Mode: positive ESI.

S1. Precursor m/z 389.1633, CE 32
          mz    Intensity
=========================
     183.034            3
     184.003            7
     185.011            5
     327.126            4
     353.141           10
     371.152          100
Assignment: Reads as metal adduct ion. It comes off at 645 s.

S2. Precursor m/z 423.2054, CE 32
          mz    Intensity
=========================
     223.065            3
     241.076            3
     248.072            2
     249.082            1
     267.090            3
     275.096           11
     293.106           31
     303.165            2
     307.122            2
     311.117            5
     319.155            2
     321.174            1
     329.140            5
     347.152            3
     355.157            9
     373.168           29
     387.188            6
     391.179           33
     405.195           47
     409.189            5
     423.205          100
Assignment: Losses from the precursor: H2O to 405.195, CH4O to 391.179. Ranked ion formulas (unconfirmed): C20H31N4O4S+ (92% of fragment height). It comes off at 645 s.

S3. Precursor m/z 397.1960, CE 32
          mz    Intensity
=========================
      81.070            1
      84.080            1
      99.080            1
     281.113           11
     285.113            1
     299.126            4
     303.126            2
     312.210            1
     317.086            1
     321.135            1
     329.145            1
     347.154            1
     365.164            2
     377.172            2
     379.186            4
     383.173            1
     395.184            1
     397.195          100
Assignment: Losses from the precursor: H2O to 379.186. Fragments with one fitting formula: 99.080 C6H11O+, 84.080 C5H10N+, 81.070 C6H9+. It comes off at 645 s.

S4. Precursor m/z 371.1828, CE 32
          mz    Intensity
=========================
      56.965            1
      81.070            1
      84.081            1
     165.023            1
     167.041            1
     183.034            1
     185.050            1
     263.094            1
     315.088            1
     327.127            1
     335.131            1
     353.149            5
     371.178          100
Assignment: Fragments with one fitting formula: 84.081 C5H10N+, 81.070 C6H9+. It comes off at 645 s.

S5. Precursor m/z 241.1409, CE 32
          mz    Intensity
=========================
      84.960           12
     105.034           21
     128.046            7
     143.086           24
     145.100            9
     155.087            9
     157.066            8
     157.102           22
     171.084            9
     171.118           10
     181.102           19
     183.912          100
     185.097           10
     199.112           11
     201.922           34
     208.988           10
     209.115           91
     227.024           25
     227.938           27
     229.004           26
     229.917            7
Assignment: Tentative composition C11H22NaO4+. This scan alone may not settle the call. It comes off at 645 s.

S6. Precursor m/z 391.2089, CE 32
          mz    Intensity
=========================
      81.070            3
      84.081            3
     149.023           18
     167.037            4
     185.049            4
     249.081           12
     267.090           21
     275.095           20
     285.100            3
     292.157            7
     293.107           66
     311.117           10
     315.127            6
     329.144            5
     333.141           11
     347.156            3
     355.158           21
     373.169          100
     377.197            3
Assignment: Tentative composition C20H32NaO6+. This scan alone may not settle the call. The spectrum may be mixed. It comes off at 646 s.

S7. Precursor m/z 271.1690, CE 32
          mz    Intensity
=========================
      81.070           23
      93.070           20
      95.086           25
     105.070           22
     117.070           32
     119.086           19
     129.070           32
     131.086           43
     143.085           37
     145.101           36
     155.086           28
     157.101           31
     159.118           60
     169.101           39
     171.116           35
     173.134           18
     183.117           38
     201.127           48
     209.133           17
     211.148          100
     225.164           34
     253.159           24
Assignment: Losses from the precursor: H2O to 253.159, CH2O2 to 225.164, C2H4O2 to 211.148. Fragments with one fitting formula: 171.116 C13H15+, 169.101 C13H13+, 157.101 C12H13+, 155.086 C12H11+, 145.101 C11H13+, 143.085 C11H11+, 131.086 C10H11+, 129.070 C10H9+, 119.086 C9H11+, 117.070 C9H9+, 105.070 C8H9+, 95.086 C7H11+, 93.070 C7H9+, 81.070 C6H9+. It comes off at 646 s.

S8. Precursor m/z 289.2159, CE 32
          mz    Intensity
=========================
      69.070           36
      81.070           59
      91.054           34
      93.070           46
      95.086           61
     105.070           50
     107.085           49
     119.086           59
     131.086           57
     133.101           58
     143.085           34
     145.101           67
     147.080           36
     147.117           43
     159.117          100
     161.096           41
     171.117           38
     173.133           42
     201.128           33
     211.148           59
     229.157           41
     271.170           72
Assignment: Fragments with one fitting formula: 173.133 C13H17+, 171.117 C13H15+, 159.117 C12H15+, 147.117 C11H15+, 145.101 C11H13+, 143.085 C11H11+, 133.101 C10H13+, 131.086 C10H11+, 119.086 C9H11+, 107.085 C8H11+, 105.070 C8H9+, 95.086 C7H11+, 93.070 C7H9+, 91.054 C7H7+, 81.070 C6H9+, 69.070 C5H9+. The spectrum may be mixed. It comes off at 646 s.

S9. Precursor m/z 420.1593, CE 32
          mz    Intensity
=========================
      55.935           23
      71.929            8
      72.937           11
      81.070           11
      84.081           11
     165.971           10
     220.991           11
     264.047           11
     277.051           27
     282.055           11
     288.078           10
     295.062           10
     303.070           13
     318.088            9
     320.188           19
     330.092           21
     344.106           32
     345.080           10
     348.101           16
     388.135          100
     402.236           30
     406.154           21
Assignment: Probably not a sample metabolite as such: iron adduct ion, FeC18H35NO4Cl+. It comes off at 647 s.

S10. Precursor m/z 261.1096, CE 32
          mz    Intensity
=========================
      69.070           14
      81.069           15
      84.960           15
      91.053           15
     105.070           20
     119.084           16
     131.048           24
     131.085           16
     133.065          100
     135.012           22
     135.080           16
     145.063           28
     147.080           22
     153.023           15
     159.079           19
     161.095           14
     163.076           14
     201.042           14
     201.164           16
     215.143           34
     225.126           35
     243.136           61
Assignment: Tentative composition C13H18NaO4+. It comes off at 647 s.
Annotated peaks: 69.070 C5H9+; 81.069 C6H9+; 91.053 C7H7+; 105.070 C8H9+; 131.048 C9H7O+; 131.085 C10H11+; 133.065 C9H9O+; 135.080 C9H11O+; 145.063 C8H10NaO+; 147.080 C10H11O+; 159.079 C9H12NaO+; 161.095 C9H14NaO+; 163.076 C10H11O2+ (loss of C3H7NaO2)

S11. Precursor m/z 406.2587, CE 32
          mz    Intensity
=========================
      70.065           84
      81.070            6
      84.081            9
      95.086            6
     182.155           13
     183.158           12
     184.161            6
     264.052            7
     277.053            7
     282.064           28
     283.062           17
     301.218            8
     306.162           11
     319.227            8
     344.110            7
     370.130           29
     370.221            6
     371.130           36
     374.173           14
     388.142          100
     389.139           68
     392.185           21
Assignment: Fragments with one fitting formula: 95.086 C7H11+, 84.081 C5H10N+, 81.070 C6H9+, 70.065 C4H8N+. The spectrum may be mixed. It comes off at 647 s.

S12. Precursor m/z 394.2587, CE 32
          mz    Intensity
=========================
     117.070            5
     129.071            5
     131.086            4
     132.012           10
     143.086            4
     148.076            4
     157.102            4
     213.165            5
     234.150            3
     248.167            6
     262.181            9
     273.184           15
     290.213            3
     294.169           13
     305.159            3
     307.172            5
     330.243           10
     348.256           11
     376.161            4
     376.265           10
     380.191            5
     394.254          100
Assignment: Losses from the precursor: CH2O2 + H2O to 330.243. Fragments with one fitting formula: 131.086 C10H11+, 117.070 C9H9+. It comes off at 647 s.

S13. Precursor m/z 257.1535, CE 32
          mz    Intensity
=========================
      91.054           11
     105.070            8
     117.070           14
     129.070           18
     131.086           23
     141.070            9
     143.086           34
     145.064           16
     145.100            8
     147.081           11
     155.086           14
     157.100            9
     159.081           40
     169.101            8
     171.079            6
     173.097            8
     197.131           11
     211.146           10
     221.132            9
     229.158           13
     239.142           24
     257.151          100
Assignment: Losses from the precursor: CO to 229.158, 2 H2O to 221.132. Fragments with one fitting formula: 169.101 C13H13+, 155.086 C12H11+, 143.086 C11H11+, 141.070 C11H9+, 131.086 C10H11+, 129.070 C10H9+, 117.070 C9H9+, 105.070 C8H9+, 91.054 C7H7+. It comes off at 648 s.

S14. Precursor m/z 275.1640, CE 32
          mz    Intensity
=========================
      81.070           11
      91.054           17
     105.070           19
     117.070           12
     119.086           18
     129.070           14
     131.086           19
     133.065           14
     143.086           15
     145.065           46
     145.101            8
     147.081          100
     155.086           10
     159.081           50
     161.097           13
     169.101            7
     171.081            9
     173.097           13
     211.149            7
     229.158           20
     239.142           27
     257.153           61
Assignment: Losses from the precursor: H2O to 257.153, 2 H2O to 239.142, CH2O2 to 229.158. Fragments with one fitting formula: 155.086 C12H11+, 145.101 C11H13+, 143.086 C11H11+, 131.086 C10H11+, 129.070 C10H9+, 119.086 C9H11+, 117.070 C9H9+, 105.070 C8H9+, 91.054 C7H7+, 81.070 C6H9+. It comes off at 648 s.

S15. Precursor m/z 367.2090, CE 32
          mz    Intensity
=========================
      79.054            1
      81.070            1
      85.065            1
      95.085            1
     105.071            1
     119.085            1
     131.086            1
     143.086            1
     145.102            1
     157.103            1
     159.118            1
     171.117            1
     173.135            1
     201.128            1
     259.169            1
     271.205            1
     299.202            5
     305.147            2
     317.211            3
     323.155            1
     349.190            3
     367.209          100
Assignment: Tentative composition C18H32NaO6+. The spectrum may be mixed. It comes off at 648 s.
Annotated peaks: 79.054 C6H7+; 81.070 C6H9+; 85.065 C5H9O+; 95.085 C7H11+; 105.071 C8H9+; 119.085 C9H11+; 131.086 C10H11+; 143.086 C11H11+; 159.118 C12H15+; 171.117 C13H15+; 201.128 C14H17O+; 259.169 C17H23O2+; 367.209 C18H32NaO6+ precursor

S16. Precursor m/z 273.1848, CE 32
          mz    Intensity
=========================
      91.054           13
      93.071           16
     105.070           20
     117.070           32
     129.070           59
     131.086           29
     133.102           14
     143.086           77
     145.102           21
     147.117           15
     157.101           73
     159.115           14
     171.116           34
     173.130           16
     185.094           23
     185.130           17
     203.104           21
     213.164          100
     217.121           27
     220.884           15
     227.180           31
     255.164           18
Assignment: Losses from the precursor: CH2O2 to 227.180, C4H8 to 217.121, C2H4O2 to 213.164. Ranked ion formulas (unconfirmed): C18H25O2+ (63% of fragment height). Under C18H25O2+: main product ions: 227.180 C17H23+, 213.164 C16H21+, 171.116 C13H15+, 157.101 C12H13+, 147.117 C11H15+, 145.102 C11H13+, 143.086 C11H11+, 133.102 C10H13+, 131.086 C10H11+, 129.070 C10H9+, 117.070 C9H9+, 105.070 C8H9+, 93.071 C7H9+, 91.054 C7H7+. It comes off at 648 s.

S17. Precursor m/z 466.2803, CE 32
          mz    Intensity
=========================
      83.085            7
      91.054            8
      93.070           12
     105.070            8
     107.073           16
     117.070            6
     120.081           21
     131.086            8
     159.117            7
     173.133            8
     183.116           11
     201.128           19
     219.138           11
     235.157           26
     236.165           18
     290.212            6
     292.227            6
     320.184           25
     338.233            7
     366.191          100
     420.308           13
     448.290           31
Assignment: Likely formula C25H39NO7 ([M+H]+, ion C25H40NO7+). This scan alone may not settle the call. It comes off at 648 s.
Annotated peaks: 83.085 C6H11+; 91.054 C7H7+; 93.070 C7H9+; 105.070 C8H9+; 107.073 C7H9N+•; 117.070 C9H9+; 120.081 C8H10N+; 131.086 C10H11+; 159.117 C12H15+; 173.133 C13H17+; 183.116 C14H15+; 201.128 C14H17O+; 219.138 C14H19O2+; 235.157 C14H21NO2+•; 236.165 C14H22NO2+; 290.212 C18H28NO2+; 292.227 C18H30NO2+; 338.233 C19H32NO4+; 366.191 C19H28NO6+

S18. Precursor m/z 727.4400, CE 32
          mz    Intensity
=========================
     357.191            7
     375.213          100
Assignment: Tentative composition C40H64NaO10+. This scan alone may not settle the call. It comes off at 648 s.

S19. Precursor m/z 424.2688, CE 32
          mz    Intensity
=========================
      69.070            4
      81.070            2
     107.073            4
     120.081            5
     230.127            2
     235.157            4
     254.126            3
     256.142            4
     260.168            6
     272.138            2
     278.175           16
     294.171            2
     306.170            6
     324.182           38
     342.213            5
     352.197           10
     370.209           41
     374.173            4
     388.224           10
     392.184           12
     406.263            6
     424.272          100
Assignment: Ion formula C23H38NO6+; adduct and structure open. This scan alone may not settle the call. The spectrum may be mixed. It comes off at 648 s.
Annotated peaks: 69.070 C5H9+; 81.070 C6H9+; 107.073 C7H9N+•; 120.081 C8H10N+; 235.157 C14H21NO2+•; 278.175 C16H24NO3+; 294.171 C16H24NO4+; 306.170 C17H24NO4+; 324.182 C17H26NO5+; 388.224 C23H32O5+•; 424.272 C23H38NO6+ precursor

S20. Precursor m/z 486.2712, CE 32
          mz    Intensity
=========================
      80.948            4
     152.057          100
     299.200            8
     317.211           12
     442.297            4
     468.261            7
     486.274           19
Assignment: Tentative composition C25H36N5O5+. It comes off at 649 s.
Annotated peaks: 152.057 C5H6N5O+; 299.200 C20H27O2+; 317.211 C20H29O3+; 468.261 C25H34N5O4+ (loss of H2O); 486.274 C25H36N5O5+ precursor

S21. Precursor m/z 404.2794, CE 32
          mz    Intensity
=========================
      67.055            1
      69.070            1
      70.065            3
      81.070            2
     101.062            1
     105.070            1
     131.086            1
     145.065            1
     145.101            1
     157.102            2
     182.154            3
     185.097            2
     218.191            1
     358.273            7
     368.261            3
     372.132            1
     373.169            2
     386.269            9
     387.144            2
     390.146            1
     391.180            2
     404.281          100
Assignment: Likely formula C24H37NO4 ([M+H]+, ion C24H38NO4+). It comes off at 650 s.
Annotated peaks: 67.055 C5H7+; 69.070 C5H9+; 70.065 C4H8N+; 81.070 C6H9+; 105.070 C8H9+; 131.086 C10H11+; 145.065 C10H9O+; 145.101 C11H13+; 157.102 C12H13+; 182.154 C11H20NO+; 185.097 C13H13O+; 218.191 C15H24N+; 358.273 C23H36NO2+ (loss of CH2O2); 386.269 C24H36NO3+ (loss of H2O); 404.281 C24H38NO4+ precursor

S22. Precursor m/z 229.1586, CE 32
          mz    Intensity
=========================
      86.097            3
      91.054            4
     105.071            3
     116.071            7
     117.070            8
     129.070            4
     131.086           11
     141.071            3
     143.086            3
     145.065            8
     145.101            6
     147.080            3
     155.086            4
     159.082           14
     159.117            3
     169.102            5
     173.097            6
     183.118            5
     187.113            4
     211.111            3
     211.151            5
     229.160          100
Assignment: Losses from the precursor: C2H6O to 183.118, C4H8 to 173.097. Fragments with one fitting formula: 159.117 C12H15+, 155.086 C12H11+, 145.101 C11H13+, 131.086 C10H11+, 129.070 C10H9+, 117.070 C9H9+, 105.071 C8H9+, 91.054 C7H7+. It comes off at 650 s.

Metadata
Organism: Homo sapiens
Instrument: Thermo Q Exactive HF-X Orbitrap
This injection: clinical group: normal semen quality; birth outcome: Live birth; material: seminal plasma; seminal quality: NSQ; chromatography: Reversed phase; Acquity UPLC HSS T3 C18 (100 x 2.1mm, 1.8um)
Dataset: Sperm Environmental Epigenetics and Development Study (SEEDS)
